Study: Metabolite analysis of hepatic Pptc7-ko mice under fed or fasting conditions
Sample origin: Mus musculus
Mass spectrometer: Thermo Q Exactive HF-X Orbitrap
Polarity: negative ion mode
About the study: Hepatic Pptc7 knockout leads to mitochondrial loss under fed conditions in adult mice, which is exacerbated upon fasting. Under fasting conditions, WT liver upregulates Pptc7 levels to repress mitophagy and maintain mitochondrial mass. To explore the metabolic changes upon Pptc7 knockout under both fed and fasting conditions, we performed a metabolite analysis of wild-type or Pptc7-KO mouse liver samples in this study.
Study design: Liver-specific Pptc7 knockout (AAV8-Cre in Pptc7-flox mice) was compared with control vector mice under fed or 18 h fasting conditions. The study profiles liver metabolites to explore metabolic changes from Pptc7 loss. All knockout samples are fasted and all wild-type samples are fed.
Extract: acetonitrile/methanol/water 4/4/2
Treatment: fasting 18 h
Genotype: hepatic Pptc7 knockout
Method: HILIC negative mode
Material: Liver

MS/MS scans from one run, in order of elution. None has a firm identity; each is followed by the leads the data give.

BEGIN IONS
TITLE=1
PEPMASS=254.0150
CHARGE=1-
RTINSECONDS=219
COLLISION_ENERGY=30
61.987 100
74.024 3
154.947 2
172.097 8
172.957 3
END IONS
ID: Candidate ion formulas, none certain: C7H12NO5S2-, score 0.22. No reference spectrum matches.

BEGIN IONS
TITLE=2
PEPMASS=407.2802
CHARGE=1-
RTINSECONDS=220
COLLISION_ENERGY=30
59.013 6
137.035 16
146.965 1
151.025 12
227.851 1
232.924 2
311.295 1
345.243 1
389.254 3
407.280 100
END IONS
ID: No confident formula. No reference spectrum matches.

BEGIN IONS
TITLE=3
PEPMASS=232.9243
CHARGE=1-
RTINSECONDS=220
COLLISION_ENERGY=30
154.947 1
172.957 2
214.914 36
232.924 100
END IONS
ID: Likely inorganic or metal-containing ion. Confidence 0.80.

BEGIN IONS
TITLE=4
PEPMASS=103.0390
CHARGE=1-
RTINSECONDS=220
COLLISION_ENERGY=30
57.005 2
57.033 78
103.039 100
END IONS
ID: Losses from the precursor: CH2O2 to 57.033. No confident formula. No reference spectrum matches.

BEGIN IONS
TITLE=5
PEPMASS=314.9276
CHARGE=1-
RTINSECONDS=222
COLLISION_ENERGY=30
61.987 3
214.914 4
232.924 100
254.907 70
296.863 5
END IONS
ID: Likely inorganic or metal-containing ion. Confidence 0.80.

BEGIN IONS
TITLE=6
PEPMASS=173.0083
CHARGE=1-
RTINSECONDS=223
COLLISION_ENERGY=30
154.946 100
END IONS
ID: Best ion formula, uncertain: C5H2N4NaO2-. Another ion of the same compound would help confirm this. Some main peaks are unassigned, so the spectrum may be mixed. The spectrum may be mixed.

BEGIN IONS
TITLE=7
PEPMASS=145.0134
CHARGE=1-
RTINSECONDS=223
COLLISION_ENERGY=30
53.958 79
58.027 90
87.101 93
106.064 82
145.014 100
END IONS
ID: Best ion formula, uncertain: C5H5O5-. This scan alone may not settle the call. The spectrum may be mixed.

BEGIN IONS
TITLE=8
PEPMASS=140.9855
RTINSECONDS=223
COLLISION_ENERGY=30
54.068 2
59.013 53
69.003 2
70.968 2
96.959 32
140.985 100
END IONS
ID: Best ion formula, uncertain: C2H5O5S-. This scan alone may not settle the call. Confidence 0.80. The spectrum may be mixed.
Fragment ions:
- 59.013 C2H3O2- loss of H2O3S
- 96.959 HO4S- loss of C2H4O
- 140.985 C2H5O5S- (precursor)
